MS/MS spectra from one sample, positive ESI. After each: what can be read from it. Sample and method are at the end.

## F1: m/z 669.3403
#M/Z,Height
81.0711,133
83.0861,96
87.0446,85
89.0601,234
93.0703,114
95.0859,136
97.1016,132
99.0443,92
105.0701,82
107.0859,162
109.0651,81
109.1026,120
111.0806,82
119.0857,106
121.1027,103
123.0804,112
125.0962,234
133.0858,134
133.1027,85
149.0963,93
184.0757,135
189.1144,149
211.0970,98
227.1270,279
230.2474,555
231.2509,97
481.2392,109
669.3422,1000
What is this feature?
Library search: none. Formula: undetermined. By mass alone: 149.0963 C10H13O+, 133.0858 C6H13O3+, 123.0804 C8H11O+, 119.0857 C9H11+, 111.0806 C7H11O+, 109.0651 C7H9O+, 107.0859 C8H11+, 105.0701 C8H9+, 99.0443 C5H7O2+, 97.1016 C7H13+, 95.0859 C7H11+, 93.0703 C7H9+, 89.0601 C4H9O2+, 87.0446 C4H7O2+, 83.0861 C6H11+. Commonly read as 133.0858 (polyethylene glycol unit), 89.0601 (polyethylene glycol unit), though other structures fit. Eluted at 4.8 min.

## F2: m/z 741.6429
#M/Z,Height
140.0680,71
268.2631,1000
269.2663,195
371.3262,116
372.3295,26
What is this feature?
Best ion formula, uncertain: C42H85N4O6+. Eluted at 4.9 min.
Peaks:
- 371.3262 C21H43N2O3+
- 268.2631 C17H34NO+
Possible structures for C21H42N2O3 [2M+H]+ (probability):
- Myristamidopropyl betaine, CCCCCCCCCCCCCC(=O)NCCC[N+](C)(C)CC(=O)[O-] (0.30)
- other (0.70)

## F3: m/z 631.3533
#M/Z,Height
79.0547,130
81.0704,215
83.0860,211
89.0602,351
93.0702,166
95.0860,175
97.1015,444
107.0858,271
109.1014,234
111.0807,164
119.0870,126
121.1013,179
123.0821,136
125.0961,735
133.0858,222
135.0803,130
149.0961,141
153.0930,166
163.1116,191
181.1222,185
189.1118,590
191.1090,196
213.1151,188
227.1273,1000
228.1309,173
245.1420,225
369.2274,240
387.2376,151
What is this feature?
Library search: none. Formula: undetermined. By mass alone: 163.1116 C11H15O+, 149.0961 C10H13O+, 135.0803 C9H11O+, 133.0858 C6H13O3+, 121.1013 C9H13+, 111.0807 C7H11O+, 109.1014 C8H13+, 107.0858 C8H11+, 97.1015 C7H13+, 95.0860 C7H11+, 93.0702 C7H9+, 89.0602 C4H9O2+, 83.0860 C6H11+, 81.0704 C6H9+, 79.0547 C6H7+. Commonly read as 133.0858 (polyethylene glycol unit), 89.0602 (polyethylene glycol unit), though other structures fit. Eluted at 4.9 min.

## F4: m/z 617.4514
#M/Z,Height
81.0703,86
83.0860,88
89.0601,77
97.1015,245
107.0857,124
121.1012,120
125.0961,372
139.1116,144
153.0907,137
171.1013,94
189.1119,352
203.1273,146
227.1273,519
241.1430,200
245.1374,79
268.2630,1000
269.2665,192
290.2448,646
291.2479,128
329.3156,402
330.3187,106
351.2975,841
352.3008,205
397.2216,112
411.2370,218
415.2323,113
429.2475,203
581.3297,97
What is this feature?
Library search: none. Formula: undetermined. By mass alone: 171.1013 C9H15O3+, 139.1116 C9H15O+, 121.1012 C9H13+, 107.0857 C8H11+, 97.1015 C7H13+, 89.0601 C4H9O2+, 83.0860 C6H11+, 81.0703 C6H9+. Eluted at 5.0 min.

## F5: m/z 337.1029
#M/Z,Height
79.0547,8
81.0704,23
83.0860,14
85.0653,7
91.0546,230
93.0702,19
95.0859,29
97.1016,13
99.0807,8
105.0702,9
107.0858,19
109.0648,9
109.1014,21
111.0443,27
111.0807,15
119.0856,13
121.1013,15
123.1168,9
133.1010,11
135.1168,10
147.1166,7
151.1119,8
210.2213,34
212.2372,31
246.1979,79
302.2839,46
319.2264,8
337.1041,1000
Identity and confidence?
Best ion formula, uncertain: C18H18NaO5+. This scan alone may not settle the call. Eluted at 5.1 min.
Peaks:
- 337.1041 C18H18NaO5+ (precursor)
- 135.1168 C10H15+
- 133.1010 C10H13+
- 121.1013 C9H13+
- 119.0856 C9H11+
- 111.0807 C7H11O+
- 111.0443 C6H7O2+
- 109.1014 C8H13+
- 107.0858 C8H11+
- 105.0702 C8H9+
- 97.1016 C7H13+
- 95.0859 C7H11+
- 93.0702 C7H9+
- 91.0546 C7H7+
- 83.0860 C6H11+
- 81.0704 C6H9+

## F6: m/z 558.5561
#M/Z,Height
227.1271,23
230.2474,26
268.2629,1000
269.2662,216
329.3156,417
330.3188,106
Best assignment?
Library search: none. Ranked ion formulas (unconfirmed): C33H72N3O3+, score 0.08. Eluted at 4.9 min.

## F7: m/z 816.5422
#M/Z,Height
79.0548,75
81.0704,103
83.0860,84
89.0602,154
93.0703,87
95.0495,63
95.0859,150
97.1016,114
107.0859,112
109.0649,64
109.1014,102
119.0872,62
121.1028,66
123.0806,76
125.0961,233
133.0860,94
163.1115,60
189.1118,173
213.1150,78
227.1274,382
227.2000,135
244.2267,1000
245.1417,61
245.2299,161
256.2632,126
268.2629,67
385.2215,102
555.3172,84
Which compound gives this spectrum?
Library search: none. Formula: undetermined. By mass alone: 163.1115 C11H15O+, 133.0860 C6H13O3+, 123.0806 C8H11O+, 109.1014 C8H13+, 109.0649 C7H9O+, 107.0859 C8H11+, 97.1016 C7H13+, 95.0859 C7H11+, 95.0495 C6H7O+, 93.0703 C7H9+, 89.0602 C4H9O2+, 83.0860 C6H11+, 81.0704 C6H9+, 79.0548 C6H7+. Commonly read as 89.0602 (polyethylene glycol unit), though other structures fit. Eluted at 5.0 min.

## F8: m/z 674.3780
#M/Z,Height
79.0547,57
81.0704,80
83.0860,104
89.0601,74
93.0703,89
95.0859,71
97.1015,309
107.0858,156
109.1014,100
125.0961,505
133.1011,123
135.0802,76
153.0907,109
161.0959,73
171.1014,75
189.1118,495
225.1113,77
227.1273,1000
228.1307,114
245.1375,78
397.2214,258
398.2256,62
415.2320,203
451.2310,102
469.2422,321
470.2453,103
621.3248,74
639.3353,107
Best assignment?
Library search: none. Formula: undetermined. By mass alone: 171.1014 C9H15O3+, 135.0802 C9H11O+, 133.1011 C10H13+, 109.1014 C8H13+, 107.0858 C8H11+, 97.1015 C7H13+, 95.0859 C7H11+, 93.0703 C7H9+, 89.0601 C4H9O2+, 83.0860 C6H11+, 81.0704 C6H9+, 79.0547 C6H7+. Eluted at 5.0 min.

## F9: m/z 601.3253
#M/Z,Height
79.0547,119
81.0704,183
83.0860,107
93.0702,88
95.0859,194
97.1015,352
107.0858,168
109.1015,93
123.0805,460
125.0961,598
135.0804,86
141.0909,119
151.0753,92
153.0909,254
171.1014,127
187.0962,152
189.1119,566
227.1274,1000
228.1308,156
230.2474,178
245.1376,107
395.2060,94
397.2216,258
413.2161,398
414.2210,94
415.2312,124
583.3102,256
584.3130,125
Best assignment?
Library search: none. Formula: undetermined. By mass alone: 171.1014 C9H15O3+, 141.0909 C8H13O2+, 135.0804 C9H11O+, 123.0805 C8H11O+, 109.1015 C8H13+, 107.0858 C8H11+, 97.1015 C7H13+, 95.0859 C7H11+, 93.0702 C7H9+, 83.0860 C6H11+, 81.0704 C6H9+, 79.0547 C6H7+. Eluted at 4.8 min.

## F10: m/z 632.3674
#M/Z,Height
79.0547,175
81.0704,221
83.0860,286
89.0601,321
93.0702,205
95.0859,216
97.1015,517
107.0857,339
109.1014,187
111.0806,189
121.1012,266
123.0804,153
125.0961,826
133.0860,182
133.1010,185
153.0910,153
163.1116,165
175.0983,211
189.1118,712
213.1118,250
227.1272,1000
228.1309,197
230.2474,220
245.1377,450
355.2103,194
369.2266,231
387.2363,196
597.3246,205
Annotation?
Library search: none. Formula: undetermined. By mass alone: 163.1116 C11H15O+, 133.1010 C10H13+, 133.0860 C6H13O3+, 123.0804 C8H11O+, 121.1012 C9H13+, 111.0806 C7H11O+, 109.1014 C8H13+, 107.0857 C8H11+, 97.1015 C7H13+, 95.0859 C7H11+, 93.0702 C7H9+, 89.0601 C4H9O2+, 83.0860 C6H11+, 81.0704 C6H9+, 79.0547 C6H7+. Commonly read as 133.0860 (polyethylene glycol unit), 89.0601 (polyethylene glycol unit), though other structures fit. Eluted at 4.8 min.

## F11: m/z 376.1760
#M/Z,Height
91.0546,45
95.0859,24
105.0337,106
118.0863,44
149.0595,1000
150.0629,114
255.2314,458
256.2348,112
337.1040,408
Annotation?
[M+NH4]+ of C20H22O6, probably Triethylene glycol dibenzoate, O=C(OCCOCCOCCOC(=O)c1ccccc1)c1ccccc1. Likely class: Benzene and substituted derivatives. Eluted at 5.1 min.
Peaks:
- 149.0595 C9H9O2+ (piece *CCOC(=O)c1ccccc1)
- 105.0337 C7H5O+ benzoyl
- 91.0546 C7H7+
Possible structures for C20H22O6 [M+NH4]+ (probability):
- Triethylene glycol dibenzoate, O=C(OCCOCCOCCOC(=O)c1ccccc1)c1ccccc1 (0.87)
- other (0.13)

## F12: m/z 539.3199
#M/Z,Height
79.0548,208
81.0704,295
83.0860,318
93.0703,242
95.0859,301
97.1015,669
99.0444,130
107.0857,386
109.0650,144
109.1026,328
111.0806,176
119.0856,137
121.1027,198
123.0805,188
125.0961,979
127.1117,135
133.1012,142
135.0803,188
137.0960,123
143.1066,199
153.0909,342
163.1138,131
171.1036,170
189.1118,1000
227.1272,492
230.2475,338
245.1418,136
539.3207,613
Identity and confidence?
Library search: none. Formula: undetermined. By mass alone: 143.1066 C8H15O2+, 137.0960 C9H13O+, 135.0803 C9H11O+, 133.1012 C10H13+, 127.1117 C8H15O+, 123.0805 C8H11O+, 119.0856 C9H11+, 111.0806 C7H11O+, 109.0650 C7H9O+, 107.0857 C8H11+, 99.0444 C5H7O2+, 97.1015 C7H13+, 95.0859 C7H11+, 93.0703 C7H9+, 83.0860 C6H11+, 81.0704 C6H9+, 79.0548 C6H7+. Eluted at 4.8 min.

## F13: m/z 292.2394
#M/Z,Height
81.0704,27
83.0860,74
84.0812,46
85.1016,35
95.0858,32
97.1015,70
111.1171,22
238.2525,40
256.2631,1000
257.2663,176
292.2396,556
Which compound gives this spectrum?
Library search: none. Formula: undetermined. Precursor loses HCl to 256.2631. By mass alone: 97.1015 C7H13+, 83.0860 C6H11+. Eluted at 5.1 min.

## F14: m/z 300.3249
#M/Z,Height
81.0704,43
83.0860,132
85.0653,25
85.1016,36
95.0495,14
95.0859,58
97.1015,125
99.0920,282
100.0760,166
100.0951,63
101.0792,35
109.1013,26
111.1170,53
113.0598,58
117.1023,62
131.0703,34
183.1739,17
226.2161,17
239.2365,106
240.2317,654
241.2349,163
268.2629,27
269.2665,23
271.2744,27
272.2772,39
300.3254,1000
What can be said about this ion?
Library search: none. Formula: undetermined. By mass alone: 100.0760 C5H10NO+, 99.0920 C5H11N2+, 97.1015 C7H13+, 95.0859 C7H11+, 85.1016 C6H13+, 83.0860 C6H11+, 81.0704 C6H9+. Eluted at 5.0 min.

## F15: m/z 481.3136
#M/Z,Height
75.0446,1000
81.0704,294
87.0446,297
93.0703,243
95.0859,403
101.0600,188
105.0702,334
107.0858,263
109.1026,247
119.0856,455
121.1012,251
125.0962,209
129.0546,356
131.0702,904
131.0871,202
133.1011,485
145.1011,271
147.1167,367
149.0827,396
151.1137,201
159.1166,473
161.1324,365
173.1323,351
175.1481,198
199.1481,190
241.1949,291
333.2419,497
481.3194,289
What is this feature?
Best ion formula, uncertain: C27H45O7+. Eluted at 5.2 min.
Peaks:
- 481.3194 C27H45O7+ (precursor)
- 333.2419 C21H33O3+
- 241.1949 C18H25+
- 199.1481 C15H19+
- 175.1481 C13H19+
- 173.1323 C13H17+
- 161.1324 C12H17+
- 159.1166 C12H15+
- 147.1167 C11H15+
- 145.1011 C11H13+
- 133.1011 C10H13+
- 131.0702 C6H11O3+
- 129.0546 C6H9O3+
- 121.1012 C9H13+
- 119.0856 C9H11+
- 107.0858 C8H11+
- 105.0702 C8H9+
- 101.0600 C5H9O2+
- 95.0859 C7H11+
- 93.0703 C7H9+
- 87.0446 C4H7O2+
- 81.0704 C6H9+
- 75.0446 C3H7O2+

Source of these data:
Source given for the study: environmental samples
Instrument: Q Exactive
Sample: material: surface swab; extract: 50% ethanol swab; setting: roommates apartment
Data set: MS Human Habitat Group 4
Keywords: Room, floor, furniture, environment
